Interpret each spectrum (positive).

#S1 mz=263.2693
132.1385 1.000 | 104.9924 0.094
Ion formula probably C14H35N2O2+. Confidence 0.74. It comes off at 31.9 min.
Peaks:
  m/z 132.1385 C7H18NO+

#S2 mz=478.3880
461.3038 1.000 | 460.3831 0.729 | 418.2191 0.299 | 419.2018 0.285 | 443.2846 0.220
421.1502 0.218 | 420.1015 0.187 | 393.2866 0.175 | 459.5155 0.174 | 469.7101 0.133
Ion formula probably C29H52NO4+. A better scan would help confirm this. It comes off at 32.0 min.

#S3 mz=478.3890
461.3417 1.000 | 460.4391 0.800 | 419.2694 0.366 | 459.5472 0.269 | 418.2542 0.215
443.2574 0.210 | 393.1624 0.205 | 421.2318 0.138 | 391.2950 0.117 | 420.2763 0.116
Ion formula probably C29H52NO4+. A better scan would help confirm this. It comes off at 32.6 min.

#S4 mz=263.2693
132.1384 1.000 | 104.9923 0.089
Ion formula probably C14H35N2O2+. Confidence 0.74. It comes off at 32.7 min.
Peaks:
  m/z 132.1384 C7H18NO+

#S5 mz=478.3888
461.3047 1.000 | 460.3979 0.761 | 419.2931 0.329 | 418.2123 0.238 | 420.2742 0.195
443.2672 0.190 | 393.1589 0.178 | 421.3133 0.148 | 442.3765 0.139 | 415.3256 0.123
Ion formula probably C29H52NO4+. A better scan would help confirm this. It comes off at 33.1 min.

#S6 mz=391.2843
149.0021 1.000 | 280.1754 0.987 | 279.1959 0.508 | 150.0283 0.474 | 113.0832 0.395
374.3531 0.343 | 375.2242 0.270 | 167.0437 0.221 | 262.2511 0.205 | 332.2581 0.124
Ion formula probably C24H39O4+. Some main peaks are unassigned, so the spectrum may be mixed. It comes off at 33.1 min.

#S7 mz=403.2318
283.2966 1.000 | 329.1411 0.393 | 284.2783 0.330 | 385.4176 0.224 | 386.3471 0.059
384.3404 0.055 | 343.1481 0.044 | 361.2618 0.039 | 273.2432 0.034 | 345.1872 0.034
Ion formula probably C20H35O8+. A better scan would help confirm this. It comes off at 33.2 min.

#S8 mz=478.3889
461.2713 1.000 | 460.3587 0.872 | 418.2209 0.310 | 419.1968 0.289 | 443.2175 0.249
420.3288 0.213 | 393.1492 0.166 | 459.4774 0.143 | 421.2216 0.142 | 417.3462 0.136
Ion formula probably C29H52NO4+. A better scan would help confirm this. It comes off at 33.6 min.

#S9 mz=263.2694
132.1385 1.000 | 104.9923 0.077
Ion formula probably C14H35N2O2+. Confidence 0.74. It comes off at 33.7 min.
Peaks:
  m/z 132.1385 C7H18NO+

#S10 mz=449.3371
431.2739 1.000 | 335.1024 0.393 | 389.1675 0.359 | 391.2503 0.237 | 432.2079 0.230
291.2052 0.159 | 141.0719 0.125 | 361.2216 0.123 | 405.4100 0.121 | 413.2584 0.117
Ion formula probably C26H45N2O4+. A better scan would help confirm this. It comes off at 34.0 min.

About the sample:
Instrument: LTQ Velos ETD
Study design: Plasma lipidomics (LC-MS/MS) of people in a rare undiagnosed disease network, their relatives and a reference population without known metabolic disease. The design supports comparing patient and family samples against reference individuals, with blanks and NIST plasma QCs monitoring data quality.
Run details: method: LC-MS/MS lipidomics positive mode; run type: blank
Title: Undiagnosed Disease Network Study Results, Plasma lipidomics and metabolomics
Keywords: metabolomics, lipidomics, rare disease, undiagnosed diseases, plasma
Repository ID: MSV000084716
